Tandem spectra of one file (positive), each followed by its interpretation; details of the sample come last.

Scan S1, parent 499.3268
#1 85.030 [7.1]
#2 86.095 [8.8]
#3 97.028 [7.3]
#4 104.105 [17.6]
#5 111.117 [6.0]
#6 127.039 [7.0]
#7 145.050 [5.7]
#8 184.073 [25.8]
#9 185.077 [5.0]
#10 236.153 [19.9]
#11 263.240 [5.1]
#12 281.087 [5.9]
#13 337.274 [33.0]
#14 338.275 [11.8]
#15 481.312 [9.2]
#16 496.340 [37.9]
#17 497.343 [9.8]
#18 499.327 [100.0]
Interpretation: Precursor loses C6H10O5 to 337.274. Low-mass fragments fit 127.039 C6H7O3+, 111.117 C8H15+. RT 438 s.

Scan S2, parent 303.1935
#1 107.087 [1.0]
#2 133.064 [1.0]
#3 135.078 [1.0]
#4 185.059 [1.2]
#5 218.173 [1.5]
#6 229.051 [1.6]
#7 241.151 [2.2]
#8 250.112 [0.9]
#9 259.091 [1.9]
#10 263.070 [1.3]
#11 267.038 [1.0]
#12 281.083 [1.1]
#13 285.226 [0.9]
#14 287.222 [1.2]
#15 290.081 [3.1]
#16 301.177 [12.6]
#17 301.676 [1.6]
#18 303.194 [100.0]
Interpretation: Ion formula probably C17H28NaO3+. This scan alone may not settle the call. RT 438 s.

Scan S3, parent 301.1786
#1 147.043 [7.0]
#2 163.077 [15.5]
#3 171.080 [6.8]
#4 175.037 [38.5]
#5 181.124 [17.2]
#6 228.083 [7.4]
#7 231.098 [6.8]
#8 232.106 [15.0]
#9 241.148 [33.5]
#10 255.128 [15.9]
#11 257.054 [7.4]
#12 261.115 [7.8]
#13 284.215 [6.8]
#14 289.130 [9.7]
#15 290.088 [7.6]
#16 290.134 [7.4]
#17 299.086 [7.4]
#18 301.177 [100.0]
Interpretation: Ion formula probably C17H26NaO3+. This scan alone may not settle the call. RT 440 s.

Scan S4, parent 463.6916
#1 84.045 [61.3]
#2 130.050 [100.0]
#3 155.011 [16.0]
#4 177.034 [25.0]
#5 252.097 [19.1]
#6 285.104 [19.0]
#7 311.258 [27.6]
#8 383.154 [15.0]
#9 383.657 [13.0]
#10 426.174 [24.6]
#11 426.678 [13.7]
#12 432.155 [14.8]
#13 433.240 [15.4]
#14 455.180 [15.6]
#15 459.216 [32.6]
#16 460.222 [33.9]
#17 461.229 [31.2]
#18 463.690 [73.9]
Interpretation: Low-mass fragments fit 130.050 C5H8NO3+, 84.045 C4H6NO+. Often a marker: 84.045 (glutamate or glutamine fragment); isomers are possible. RT 440 s.

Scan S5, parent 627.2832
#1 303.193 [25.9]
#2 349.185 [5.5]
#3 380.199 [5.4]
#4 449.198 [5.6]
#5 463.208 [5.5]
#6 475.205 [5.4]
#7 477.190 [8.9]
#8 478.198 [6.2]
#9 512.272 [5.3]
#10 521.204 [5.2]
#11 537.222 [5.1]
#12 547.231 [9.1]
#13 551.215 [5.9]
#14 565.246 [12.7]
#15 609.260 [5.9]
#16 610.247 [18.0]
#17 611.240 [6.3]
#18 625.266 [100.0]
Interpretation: Ion formula probably C35H39N4O7+. This scan alone may not settle the call. RT 442 s.

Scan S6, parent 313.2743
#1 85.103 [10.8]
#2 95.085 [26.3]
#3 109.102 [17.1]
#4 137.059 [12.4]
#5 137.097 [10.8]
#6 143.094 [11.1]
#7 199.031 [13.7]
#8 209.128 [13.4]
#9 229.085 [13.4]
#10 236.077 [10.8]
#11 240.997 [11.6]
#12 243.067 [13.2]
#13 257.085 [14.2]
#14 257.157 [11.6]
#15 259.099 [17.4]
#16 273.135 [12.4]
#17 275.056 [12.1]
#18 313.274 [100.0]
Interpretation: Ion formula probably C19H37O3+. This scan alone may not settle the call. RT 444 s.

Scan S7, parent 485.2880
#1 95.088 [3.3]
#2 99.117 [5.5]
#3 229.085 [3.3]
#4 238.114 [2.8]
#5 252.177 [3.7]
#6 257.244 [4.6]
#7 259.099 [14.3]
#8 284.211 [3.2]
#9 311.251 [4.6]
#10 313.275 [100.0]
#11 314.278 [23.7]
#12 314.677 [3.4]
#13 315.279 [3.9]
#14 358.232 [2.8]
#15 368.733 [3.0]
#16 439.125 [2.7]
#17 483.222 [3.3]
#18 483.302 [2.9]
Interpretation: The ion is C22H46O9P+. RT 444 s.

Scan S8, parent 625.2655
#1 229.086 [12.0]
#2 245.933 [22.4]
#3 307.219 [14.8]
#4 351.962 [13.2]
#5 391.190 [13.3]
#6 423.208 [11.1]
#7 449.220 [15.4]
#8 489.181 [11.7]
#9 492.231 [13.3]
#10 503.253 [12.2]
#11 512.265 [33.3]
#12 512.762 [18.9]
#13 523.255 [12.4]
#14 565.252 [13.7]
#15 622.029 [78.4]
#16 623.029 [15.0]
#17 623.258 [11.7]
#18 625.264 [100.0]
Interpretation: Ion formula probably C35H37N4O7+. This scan alone may not settle the call. RT 445 s.

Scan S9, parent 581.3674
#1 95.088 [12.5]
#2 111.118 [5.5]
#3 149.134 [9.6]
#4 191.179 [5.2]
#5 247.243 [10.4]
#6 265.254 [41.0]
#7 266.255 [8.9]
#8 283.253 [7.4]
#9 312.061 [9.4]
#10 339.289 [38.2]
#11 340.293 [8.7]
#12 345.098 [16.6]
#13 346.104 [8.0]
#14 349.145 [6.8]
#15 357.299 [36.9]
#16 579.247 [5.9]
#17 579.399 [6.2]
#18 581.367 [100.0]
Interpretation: No confident match or formula. RT 447 s.

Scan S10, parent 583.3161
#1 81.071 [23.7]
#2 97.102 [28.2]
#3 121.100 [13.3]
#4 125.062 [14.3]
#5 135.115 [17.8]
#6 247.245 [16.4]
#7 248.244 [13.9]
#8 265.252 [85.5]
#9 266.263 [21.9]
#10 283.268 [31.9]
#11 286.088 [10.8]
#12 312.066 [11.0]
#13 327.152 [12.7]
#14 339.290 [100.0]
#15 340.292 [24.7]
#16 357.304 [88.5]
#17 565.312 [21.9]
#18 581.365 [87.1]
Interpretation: Tentatively the lipid SQMG 18:1 (C27H50O11S, [M+H]+). RT 448 s.

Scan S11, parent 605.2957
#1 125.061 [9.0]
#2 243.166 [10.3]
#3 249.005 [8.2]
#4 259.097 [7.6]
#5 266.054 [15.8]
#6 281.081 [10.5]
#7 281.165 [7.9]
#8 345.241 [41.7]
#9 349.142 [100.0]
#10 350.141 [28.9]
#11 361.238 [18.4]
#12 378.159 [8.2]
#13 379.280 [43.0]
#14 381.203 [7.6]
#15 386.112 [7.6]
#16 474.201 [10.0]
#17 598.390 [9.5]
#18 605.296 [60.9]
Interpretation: Ion formula probably C27H50NaO11S+. Another ion of the same compound would help confirm this. RT 448 s.

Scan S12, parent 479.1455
#1 95.087 [11.4] [C7H11+]
#2 148.997 [22.1]
#3 201.056 [9.1]
#4 229.083 [10.1] [C12H14NaO3+]
#5 251.068 [100.0] [C14H12NaO3+]
#6 251.137 [8.3]
#7 252.069 [29.2]
#8 252.956 [8.9]
#9 257.192 [9.1]
#10 269.081 [25.5] [C16H13O4+]
#11 270.087 [7.6]
#12 335.261 [19.3]
#13 336.071 [7.9]
#14 357.254 [11.6]
#15 426.342 [8.8]
#16 430.129 [8.4]
#17 476.310 [12.1]
#18 477.287 [7.6]
Interpretation: Ion formula probably C28H24NaO6+. This scan alone may not settle the call. RT 448 s.

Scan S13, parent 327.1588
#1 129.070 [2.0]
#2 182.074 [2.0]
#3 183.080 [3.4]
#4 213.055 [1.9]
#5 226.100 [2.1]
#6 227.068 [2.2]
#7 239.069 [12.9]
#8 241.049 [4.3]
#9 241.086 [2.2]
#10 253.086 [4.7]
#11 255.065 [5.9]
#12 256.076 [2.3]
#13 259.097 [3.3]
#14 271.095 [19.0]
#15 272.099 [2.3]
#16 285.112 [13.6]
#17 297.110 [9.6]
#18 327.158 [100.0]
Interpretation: Ion C20H23O4+, likely [M+H]+ of C20H22O4; structure open. RT 449 s.

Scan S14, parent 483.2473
#1 79.053 [2.5]
#2 81.069 [2.3] [C6H9+]
#3 89.059 [6.4] [C4H9O2+]
#4 95.083 [3.4]
#5 121.101 [3.9] [C9H13+]
#6 131.084 [2.9]
#7 145.099 [2.2]
#8 148.998 [25.3] [C2H7NaO4P+]
#9 196.112 [3.3]
#10 251.071 [6.4]
#11 253.068 [2.7]
#12 259.093 [4.8]
#13 335.257 [17.5] [C19H36NaO3+]
#14 357.215 [2.1]
#15 441.119 [2.2]
#16 463.303 [2.6]
#17 481.328 [3.4]
#18 483.249 [100.0] [C23H41NaO7P+ precursor]
Interpretation: Ion C23H41NaO7P+, likely [M+Na]+ of C23H41O7P; structure open. This scan alone may not settle the call. RT 449 s.
Candidates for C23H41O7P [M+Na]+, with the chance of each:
- CCC=CCC=CCC=CCCCCCCCC(=O)OCC(O)COP(=O)(O)OCC, p=31%
- none of these, p=69%

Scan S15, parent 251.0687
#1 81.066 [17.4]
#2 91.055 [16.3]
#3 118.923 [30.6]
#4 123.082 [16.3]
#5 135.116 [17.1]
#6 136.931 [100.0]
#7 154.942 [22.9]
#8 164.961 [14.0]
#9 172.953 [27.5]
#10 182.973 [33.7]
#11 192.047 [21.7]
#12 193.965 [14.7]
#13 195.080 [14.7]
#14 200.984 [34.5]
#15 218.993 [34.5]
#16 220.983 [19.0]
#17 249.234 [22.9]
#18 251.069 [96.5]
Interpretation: The ion is C14H12NaO3+. Another ion of the same compound would help confirm this. Some main peaks are unassigned, so the spectrum may be mixed. RT 451 s.

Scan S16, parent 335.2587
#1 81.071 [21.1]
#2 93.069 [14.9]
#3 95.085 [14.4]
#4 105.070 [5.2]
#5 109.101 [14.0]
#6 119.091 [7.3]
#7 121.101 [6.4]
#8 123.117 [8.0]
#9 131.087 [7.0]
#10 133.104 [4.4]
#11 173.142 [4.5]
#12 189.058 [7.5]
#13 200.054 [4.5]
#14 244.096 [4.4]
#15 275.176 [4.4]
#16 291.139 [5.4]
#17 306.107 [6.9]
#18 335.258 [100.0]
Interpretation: The ion is C21H35O3+. RT 452 s.

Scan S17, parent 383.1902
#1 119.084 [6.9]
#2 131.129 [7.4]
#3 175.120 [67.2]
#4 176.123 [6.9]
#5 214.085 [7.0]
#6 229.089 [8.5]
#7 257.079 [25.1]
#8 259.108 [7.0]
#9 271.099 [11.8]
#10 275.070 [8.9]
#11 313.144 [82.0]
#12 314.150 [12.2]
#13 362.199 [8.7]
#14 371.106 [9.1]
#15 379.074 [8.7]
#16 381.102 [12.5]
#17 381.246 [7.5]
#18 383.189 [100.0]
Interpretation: Low-mass fragments fit 131.129 C5H15N4+. RT 453 s.

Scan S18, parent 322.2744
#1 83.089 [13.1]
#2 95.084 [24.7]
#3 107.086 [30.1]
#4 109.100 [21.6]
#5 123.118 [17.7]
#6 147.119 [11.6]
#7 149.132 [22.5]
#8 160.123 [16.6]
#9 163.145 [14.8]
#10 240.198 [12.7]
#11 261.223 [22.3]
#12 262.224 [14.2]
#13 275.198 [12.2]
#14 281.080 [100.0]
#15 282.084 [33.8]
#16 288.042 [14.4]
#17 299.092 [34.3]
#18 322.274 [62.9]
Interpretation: The ion is C20H36NO2+. Some main peaks are unassigned, so the spectrum may be mixed. RT 454 s.

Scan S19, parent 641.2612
#1 292.146 [5.6] [C18H18N3O+]
#2 411.112 [7.1] [C25H17NO5+•]
#3 503.234 [5.6] [C33H31N2O3+]
#4 511.248 [7.0] [C33H35O5+]
#5 513.266 [6.3]
#6 519.244 [9.2]
#7 547.231 [11.9] [C30H33N3O7+•]
#8 548.234 [6.6]
#9 553.246 [7.0] [C32H33N4O5+]
#10 581.248 [7.3]
#11 591.222 [9.8] [C34H31N4O6+]
#12 593.230 [6.8]
#13 609.234 [17.4] [C34H33N4O7+]
#14 610.241 [10.2] [C34H34N4O7+•]
#15 622.268 [6.5]
#16 623.254 [10.7]
#17 639.283 [46.9]
#18 641.260 [100.0] [C35H37N4O8+ precursor]
Interpretation: Ion formula probably C35H37N4O8+. RT 454 s.

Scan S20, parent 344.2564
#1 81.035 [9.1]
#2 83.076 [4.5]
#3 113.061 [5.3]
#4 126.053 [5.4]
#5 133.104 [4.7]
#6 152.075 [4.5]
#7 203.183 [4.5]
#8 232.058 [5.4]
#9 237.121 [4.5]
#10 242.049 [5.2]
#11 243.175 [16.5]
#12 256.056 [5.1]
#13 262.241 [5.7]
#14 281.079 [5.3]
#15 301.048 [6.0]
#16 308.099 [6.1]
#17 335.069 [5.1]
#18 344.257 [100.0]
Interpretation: The ion is C20H35NNaO2+. Another ion of the same compound would help confirm this. RT 455 s.

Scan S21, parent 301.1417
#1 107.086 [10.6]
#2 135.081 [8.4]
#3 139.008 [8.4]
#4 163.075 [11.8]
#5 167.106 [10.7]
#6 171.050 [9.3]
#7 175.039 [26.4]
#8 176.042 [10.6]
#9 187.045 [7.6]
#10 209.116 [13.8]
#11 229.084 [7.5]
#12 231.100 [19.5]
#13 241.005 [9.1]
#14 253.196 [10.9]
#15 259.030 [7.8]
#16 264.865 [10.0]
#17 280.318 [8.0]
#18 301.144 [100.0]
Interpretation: Low-mass fragments fit 135.081 C9H11O+, 107.086 C8H11+. RT 459 s.

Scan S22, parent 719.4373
#1 107.086 [19.1] [C8H11+]
#2 147.118 [28.9] [C11H15+]
#3 161.133 [22.1] [C12H17+]
#4 171.119 [22.8]
#5 207.140 [28.6]
#6 241.192 [23.3]
#7 259.205 [50.1] [C18H27O+]
#8 279.165 [31.5]
#9 281.175 [48.1] [C16H25O4+]
#10 333.243 [47.0] [C21H33O3+]
#11 539.380 [100.0] [C27H55O10+]
#12 540.379 [44.2] [C34H52O5+•]
#13 557.384 [45.2] [C34H53O6+]
#14 558.389 [26.9]
#15 715.440 [22.1]
#16 716.442 [29.4]
#17 717.400 [25.6]
#18 717.450 [20.5]
Interpretation: Ion formula probably C40H63O11+. This scan alone may not settle the call. RT 461 s.
Candidates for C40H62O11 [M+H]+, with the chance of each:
- Hebelomic Acid F, CC(=O)OC1OC(C(C)(C)O)CCC1C1CCC2(C)C3=C(CCC12C)C1(C)CC(OC(=O)CC(C)(O)CC(=O)O)C(OC(C)=O)C(C)(C)C1CC3, p=10%
- none of these, p=90%

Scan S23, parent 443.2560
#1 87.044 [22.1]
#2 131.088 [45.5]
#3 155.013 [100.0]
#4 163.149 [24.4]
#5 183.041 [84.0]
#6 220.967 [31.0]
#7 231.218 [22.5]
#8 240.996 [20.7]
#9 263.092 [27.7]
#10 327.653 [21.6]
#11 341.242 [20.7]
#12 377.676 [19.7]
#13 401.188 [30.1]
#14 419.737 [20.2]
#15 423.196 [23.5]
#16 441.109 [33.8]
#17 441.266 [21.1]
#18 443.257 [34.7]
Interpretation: The ion is C23H40O6P+. Another ion of the same compound would help confirm this. Some main peaks are unassigned, so the spectrum may be mixed. RT 462 s.

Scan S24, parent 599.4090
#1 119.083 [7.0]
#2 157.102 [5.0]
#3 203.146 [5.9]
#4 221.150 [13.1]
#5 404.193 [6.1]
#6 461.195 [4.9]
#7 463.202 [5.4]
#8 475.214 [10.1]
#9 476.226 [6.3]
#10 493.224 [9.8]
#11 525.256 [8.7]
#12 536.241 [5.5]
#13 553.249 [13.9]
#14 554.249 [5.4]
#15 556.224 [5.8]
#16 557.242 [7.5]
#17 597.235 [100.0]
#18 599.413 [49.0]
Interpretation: Ion formula probably C40H55O4+. This scan alone may not settle the call. Some main peaks are unassigned, so the spectrum may be mixed. RT 464 s.

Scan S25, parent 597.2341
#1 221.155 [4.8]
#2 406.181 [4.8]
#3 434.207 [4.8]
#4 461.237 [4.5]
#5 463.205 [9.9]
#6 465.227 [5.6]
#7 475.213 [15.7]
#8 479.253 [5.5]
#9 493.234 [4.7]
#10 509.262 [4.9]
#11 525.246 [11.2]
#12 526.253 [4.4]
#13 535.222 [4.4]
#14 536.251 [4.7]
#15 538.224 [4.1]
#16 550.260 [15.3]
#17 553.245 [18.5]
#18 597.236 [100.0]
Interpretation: Precursor loses CO2 to 553.245. RT 464 s.

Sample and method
Organism or sample type: Citrus sinensis
Acquired on: maXis 4G
Preparation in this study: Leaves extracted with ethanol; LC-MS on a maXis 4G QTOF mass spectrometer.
Study design: Leaf tissue of sweet orange trees from orchards was profiled by untargeted metabolomics. Trees include huanglongbing (greening) affected trees and survivor trees with modest decline.
Extract: ethanol
Method: maXis 4G LC-MS
Material: leaf
Title: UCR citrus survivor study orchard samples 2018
Tags: citrus, greening, HLB, leaf, orchard, florida
MassIVE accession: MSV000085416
